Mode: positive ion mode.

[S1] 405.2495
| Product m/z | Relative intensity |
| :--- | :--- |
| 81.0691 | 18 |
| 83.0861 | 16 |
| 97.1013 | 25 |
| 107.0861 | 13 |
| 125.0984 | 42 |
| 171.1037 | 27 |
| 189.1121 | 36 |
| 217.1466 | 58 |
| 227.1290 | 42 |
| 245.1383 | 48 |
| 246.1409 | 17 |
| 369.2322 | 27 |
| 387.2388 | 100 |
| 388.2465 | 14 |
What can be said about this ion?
Tentative composition C20H37O8+. Elutes at 3.5 min.
Peak assignments: 81.0691 C6H9+; 83.0861 C6H11+; 97.1013 C7H13+; 107.0861 C8H11+; 189.1121 C9H17O4+; 227.1290 C12H19O4+; 245.1383 C12H21O5+; 387.2388 C20H35O7+ loss of H2O

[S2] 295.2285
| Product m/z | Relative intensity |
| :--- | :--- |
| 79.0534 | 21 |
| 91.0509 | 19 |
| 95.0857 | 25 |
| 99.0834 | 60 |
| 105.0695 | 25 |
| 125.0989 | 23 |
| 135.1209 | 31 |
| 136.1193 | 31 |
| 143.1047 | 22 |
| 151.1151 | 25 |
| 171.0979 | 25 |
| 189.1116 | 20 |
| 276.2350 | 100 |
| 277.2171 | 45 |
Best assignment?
Composition C18H31O3+; not identified further. Much of the strong signal is not assigned to this ion. Elutes at 3.5 min.

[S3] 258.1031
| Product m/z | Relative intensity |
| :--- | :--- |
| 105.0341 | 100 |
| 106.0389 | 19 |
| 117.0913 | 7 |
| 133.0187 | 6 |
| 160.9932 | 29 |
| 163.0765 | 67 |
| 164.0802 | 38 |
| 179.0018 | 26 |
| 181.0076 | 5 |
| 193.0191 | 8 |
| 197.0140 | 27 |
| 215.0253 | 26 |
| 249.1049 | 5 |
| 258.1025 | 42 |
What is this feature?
Reads as calcium adduct ion (CaC10H20NO4+). Confidence 0.52. Elutes at 3.5 min.

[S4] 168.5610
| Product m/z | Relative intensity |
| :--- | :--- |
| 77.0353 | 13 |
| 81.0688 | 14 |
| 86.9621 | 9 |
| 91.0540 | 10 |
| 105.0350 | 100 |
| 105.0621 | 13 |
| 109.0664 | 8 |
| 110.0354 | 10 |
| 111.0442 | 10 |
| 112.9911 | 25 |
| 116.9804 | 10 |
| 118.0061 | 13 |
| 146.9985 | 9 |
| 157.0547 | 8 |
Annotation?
No formula scored well. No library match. Elutes at 3.6 min.

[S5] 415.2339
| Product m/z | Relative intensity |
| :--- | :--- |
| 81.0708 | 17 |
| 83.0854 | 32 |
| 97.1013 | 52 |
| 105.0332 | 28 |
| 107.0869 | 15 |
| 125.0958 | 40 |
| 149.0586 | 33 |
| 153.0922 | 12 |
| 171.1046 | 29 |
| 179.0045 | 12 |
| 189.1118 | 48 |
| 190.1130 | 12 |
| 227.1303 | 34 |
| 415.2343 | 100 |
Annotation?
Tentative composition C21H35O8+. Confidence 0.76. Elutes at 3.6 min.
Peak assignments: 81.0708 C6H9+; 83.0854 C6H11+; 97.1013 C7H13+; 105.0332 C7H5O+; 107.0869 C8H11+; 125.0958 C8H13O+; 153.0922 C9H13O2+; 189.1118 C9H17O4+; 227.1303 C12H19O4+; 415.2343 C21H35O8+ precursor

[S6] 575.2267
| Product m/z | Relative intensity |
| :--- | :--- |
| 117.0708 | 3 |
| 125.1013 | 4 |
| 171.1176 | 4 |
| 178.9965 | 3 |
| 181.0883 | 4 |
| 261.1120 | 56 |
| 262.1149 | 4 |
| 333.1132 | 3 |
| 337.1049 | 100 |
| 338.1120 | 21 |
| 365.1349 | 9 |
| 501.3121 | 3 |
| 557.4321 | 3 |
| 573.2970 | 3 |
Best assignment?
Tentative composition C31H36NaO9+. Confidence 0.60. Elutes at 3.6 min.
Peak assignments: 337.1049 C18H18NaO5+; 338.1120 C18H19NaO5+•; 365.1349 C20H22NaO5+

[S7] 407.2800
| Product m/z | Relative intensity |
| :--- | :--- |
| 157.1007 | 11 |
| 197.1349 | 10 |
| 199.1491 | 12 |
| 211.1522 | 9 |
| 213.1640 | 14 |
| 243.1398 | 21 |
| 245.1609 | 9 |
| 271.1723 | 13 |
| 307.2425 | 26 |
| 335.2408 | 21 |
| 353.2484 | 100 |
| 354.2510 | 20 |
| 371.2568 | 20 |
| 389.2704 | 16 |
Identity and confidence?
[M+H]+ of C24H38O5, probably 3-alpha-7-beta-12-keto, CC(CCC(=O)O)C1CCC2C3C(O)CC4CC(O)CCC4(C)C3CC(=O)C12C. Confidence 0.72. Elutes at 3.7 min.
Peak assignments: 157.1007 C12H13+; 199.1491 C15H19+; 213.1640 C16H21+; 307.2425 C23H31+; 353.2484 C24H33O2+ loss of 3 H2O; 371.2568 C24H35O3+ loss of 2 H2O; 389.2704 C24H37O4+ loss of H2O
Chance of each structure for C24H38O5 [M+H]+: 0.72 3-alpha-7-beta-12-keto, CC(CCC(=O)O)C1CCC2C3C(O)CC4CC(O)CCC4(C)C3CC(=O)C12C; 0.28 something else

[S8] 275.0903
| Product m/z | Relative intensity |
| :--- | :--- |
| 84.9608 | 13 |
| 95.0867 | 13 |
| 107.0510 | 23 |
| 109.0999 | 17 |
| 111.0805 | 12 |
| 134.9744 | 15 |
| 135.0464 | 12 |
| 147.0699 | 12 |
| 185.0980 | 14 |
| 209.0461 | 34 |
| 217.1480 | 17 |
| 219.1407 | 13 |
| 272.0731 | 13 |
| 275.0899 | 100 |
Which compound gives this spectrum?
Tentative composition C13H16NaO5+. Elutes at 3.7 min.

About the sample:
Organism: Homo sapiens
Instrument: maXis
Sample: extract: 90% EtOH; material: stool; treatment: antibiotic use within <6 months; clinical group: vaginal birth
Data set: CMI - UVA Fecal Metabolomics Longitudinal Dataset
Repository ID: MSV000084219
